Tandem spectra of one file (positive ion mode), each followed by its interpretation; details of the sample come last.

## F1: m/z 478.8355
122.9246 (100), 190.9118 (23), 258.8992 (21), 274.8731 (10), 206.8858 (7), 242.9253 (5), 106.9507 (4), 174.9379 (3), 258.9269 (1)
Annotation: Likely inorganic or metal-containing ion. Observed at 1.8 min.

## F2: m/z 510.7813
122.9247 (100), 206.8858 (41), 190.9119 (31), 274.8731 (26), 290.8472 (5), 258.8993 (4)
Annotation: Likely inorganic or metal-containing ion. Observed at 1.8 min.

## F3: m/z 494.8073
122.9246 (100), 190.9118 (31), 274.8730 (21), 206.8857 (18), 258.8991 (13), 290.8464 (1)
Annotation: Likely inorganic or metal-containing ion. Observed at 1.8 min.

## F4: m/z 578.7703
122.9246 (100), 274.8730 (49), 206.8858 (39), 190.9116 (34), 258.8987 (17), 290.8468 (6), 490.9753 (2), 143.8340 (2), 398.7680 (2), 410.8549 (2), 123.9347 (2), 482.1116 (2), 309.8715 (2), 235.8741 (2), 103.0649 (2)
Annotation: Likely inorganic or metal-containing ion. Observed at 1.8 min.

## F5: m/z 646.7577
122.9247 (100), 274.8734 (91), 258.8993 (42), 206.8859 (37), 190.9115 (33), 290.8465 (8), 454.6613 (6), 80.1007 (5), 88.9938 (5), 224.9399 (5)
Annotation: Likely inorganic or metal-containing ion. Observed at 1.8 min.

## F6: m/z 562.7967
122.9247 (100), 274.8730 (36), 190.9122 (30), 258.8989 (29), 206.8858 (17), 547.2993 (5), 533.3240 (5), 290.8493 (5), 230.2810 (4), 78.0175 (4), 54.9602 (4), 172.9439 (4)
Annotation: Likely inorganic or metal-containing ion. Observed at 1.8 min.

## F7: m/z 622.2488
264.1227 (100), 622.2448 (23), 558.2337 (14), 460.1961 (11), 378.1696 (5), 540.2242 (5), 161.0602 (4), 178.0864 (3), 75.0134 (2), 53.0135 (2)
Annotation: Ion formula probably C30H40NO13+. Observed at 1.9 min.
Assigned peaks: 622.2448: C30H40NO13+ precursor; 558.2337: C29H36NO10+ loss of CH2O2 + H2O; 540.2242: C29H34NO9+ loss of CH6O4; 460.1961: C24H30NO8+ loss of C6H10O5; 378.1696: C23H24NO4+; 264.1227: C14H18NO4+; 161.0602: C10H9O2+

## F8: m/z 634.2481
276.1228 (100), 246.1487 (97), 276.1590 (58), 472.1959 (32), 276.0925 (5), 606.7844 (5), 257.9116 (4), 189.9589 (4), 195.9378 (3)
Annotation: Ion formula probably C29H41NNaO13+. Another ion of the same compound would help confirm this. Observed at 1.9 min.
Assigned peaks: 276.1590: C16H22NO3+; 276.1228: C15H18NO4+; 276.0925: C7H18NO10+; 246.1487: C15H20NO2+

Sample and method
Sample origin: Matricaria chamomilla var. recutita
Mass spectrometer: Orbitrap Fusion
Material: leaf
Setting: botanical garden, adult live plants
Title: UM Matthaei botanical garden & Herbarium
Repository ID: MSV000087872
